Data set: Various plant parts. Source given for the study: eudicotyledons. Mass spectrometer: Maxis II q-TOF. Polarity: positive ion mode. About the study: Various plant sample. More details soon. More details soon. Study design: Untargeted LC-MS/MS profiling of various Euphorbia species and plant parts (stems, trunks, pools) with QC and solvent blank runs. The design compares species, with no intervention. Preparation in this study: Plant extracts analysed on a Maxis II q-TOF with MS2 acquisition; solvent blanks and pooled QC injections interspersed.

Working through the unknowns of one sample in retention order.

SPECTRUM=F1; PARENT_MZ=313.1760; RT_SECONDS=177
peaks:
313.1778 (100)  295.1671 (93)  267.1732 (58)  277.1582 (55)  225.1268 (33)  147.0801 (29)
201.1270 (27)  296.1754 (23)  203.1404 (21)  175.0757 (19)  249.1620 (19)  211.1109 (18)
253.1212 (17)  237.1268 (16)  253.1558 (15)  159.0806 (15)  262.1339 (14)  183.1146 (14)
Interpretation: Tentative composition C20H25O3+. This ion alone may not settle the call.
Annotated peaks: 147.0801: C10H11O+ (C10H14O2 lost) | 159.0806: C11H11O+ (C9H14O2 lost) | 175.0757: C11H11O2+ (C9H14O lost) | 183.1146: C14H15+ (C6H10O3 lost) | 201.1270: C14H17O+ (C6H8O2 lost) | 203.1404: C14H19O+ (C6H6O2 lost) | 211.1109: C15H15O+ (C5H10O2 lost) | 225.1268: C16H17O+ (C4H8O2 lost) | 237.1268: C17H17O+ (C3H8O2 lost) | 249.1620: C19H21+ (CH2O2 + H2O lost) | 253.1212: C17H17O2+ (C3H8O lost) | 253.1558: C18H21O+ (C2H4O2 lost) | 267.1732: C19H23O+ (CH2O2 lost) | 277.1582: C20H21O+ (2 H2O lost) | 295.1671: C20H23O2+ (H2O lost) | 313.1778: C20H25O3+ precursor

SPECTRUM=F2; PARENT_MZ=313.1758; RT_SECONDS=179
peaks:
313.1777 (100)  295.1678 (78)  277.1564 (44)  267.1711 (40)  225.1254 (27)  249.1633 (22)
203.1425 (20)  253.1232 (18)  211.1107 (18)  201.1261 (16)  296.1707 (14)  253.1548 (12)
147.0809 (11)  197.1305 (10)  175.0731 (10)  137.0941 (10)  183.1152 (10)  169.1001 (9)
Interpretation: Tentative composition C20H25O3+. A better scan would help confirm this.
Annotated peaks: 137.0941: C9H13O+ (C11H12O2 lost) | 147.0809: C10H11O+ (C10H14O2 lost) | 169.1001: C13H13+ (C7H12O3 lost) | 175.0731: C11H11O2+ (C9H14O lost) | 183.1152: C14H15+ (C6H10O3 lost) | 197.1305: C15H17+ (C5H8O3 lost) | 201.1261: C14H17O+ (C6H8O2 lost) | 203.1425: C14H19O+ (C6H6O2 lost) | 211.1107: C15H15O+ (C5H10O2 lost) | 225.1254: C16H17O+ (C4H8O2 lost) | 249.1633: C19H21+ (CH2O2 + H2O lost) | 253.1232: C17H17O2+ (C3H8O lost) | 267.1711: C19H23O+ (CH2O2 lost) | 277.1564: C20H21O+ (2 H2O lost) | 295.1678: C20H23O2+ (H2O lost) | 313.1777: C20H25O3+ precursor

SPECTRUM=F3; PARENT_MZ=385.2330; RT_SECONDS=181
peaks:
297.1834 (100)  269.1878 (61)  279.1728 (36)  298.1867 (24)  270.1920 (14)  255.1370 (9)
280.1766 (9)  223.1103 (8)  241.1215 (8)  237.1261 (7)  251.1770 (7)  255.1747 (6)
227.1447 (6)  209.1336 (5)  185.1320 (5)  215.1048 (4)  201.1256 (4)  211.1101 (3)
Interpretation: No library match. Formula candidates: C19H33N2O6+ 0.19.

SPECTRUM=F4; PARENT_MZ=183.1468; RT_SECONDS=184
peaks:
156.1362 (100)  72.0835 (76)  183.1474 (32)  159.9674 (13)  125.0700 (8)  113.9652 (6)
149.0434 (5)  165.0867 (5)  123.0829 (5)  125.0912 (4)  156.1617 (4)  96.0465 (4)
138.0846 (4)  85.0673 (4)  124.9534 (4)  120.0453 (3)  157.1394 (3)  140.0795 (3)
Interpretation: Likely formula C10H18N2O ([M+H]+, ion C10H19N2O+). A better scan would help confirm this.
Annotated peaks: 125.0700: C6H9N2O+ (C4H10 lost) | 156.1362: C9H18NO+ (HCN lost) | 183.1474: C10H19N2O+ precursor

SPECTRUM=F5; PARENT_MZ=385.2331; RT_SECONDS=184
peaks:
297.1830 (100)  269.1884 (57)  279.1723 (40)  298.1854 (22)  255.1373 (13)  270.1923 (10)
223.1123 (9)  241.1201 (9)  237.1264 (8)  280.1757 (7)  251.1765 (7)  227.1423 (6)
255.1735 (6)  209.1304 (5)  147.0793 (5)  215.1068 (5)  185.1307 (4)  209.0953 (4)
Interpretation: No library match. Formula candidates: C19H33N2O6+ 0.24.

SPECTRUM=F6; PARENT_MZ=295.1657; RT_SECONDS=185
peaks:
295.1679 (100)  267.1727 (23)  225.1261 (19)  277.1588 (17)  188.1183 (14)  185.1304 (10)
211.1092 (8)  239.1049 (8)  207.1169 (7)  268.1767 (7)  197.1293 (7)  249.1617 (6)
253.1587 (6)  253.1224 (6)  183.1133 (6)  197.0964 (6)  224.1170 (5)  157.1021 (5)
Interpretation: Ion formula C20H23O2+; adduct and structure open. A better scan would help confirm this.
Annotated peaks: 157.1021: C12H13+ (C8H10O2 lost) | 185.1304: C14H17+ (C6H6O2 lost) | 197.0964: C14H13O+ (C6H10O lost) | 207.1169: C16H15+ (C4H8O2 lost) | 211.1092: C15H15O+ (C5H8O lost) | 225.1261: C16H17O+ (C4H6O lost) | 239.1049: C16H15O2+ (C4H8 lost) | 249.1617: C19H21+ (CH2O2 lost) | 253.1224: C17H17O2+ (C3H6 lost) | 253.1587: C18H21O+ (C2H2O lost) | 267.1727: C19H23O+ (CO lost) | 277.1588: C20H21O+ (H2O lost) | 295.1679: C20H23O2+ precursor

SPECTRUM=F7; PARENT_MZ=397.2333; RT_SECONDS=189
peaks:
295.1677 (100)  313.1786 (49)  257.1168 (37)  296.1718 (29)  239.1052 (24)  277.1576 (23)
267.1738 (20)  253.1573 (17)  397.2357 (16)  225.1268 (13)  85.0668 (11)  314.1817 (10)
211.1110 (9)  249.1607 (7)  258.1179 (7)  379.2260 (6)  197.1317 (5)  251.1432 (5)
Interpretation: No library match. Formula candidates: C18H38O7P+ 0.74. Top candidate: [M+H]+ of C18H37O7P. If C18H38O7P+: peaks explained: 379.2260 C18H36O6P+, 313.1786 C13H30O6P+, 295.1677 C13H28O5P+, 277.1576 C13H26O4P+, 267.1738 C12H28O4P+, 257.1168 C9H22O6P+, 253.1573 C11H26O4P+, 249.1607 C12H26O3P+, 239.1052 C9H20O5P+, 225.1268 C9H22O4P+.

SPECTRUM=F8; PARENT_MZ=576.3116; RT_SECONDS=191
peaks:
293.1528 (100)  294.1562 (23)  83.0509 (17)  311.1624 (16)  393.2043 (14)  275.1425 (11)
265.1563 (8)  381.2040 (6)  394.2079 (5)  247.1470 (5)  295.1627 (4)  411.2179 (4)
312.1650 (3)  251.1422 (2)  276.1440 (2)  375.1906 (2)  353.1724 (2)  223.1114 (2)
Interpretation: [M+NH4]+ of C31H42O9; a weak lead is CC=C(C)C(=O)OCC1(C)C2C3C=C(COC(C)=O)CC4(O)C(=O)C(C)=CC4C3(O)C(C)CC21OC(=O)C(C)C or something close to it.
Annotated peaks: 83.0509: C5H7O+ | 247.1470: C19H19+ | 265.1563: C19H21O+ | 275.1425: C20H19O+ | 293.1528: C20H21O2+ | 311.1624: C20H23O3+ | 381.2040: C24H29O4+ (C7H17NO5 lost)
Ranked candidates for C31H42O9 [M+NH4]+: 18% CC=C(C)C(=O)OCC1(C)C2C3C=C(COC(C)=O)CC4(O)C(=O)C(C)=CC4C3(O)C(C)CC21OC(=O)C(C)C | 11% CC=C(C)C(=O)OC12CC(C)C3(O)C(C=C(COC(C)=O)CC4(O)C(=O)C(C)=CC43)C1C2(C)COC(=O)C(C)C | 71% something else
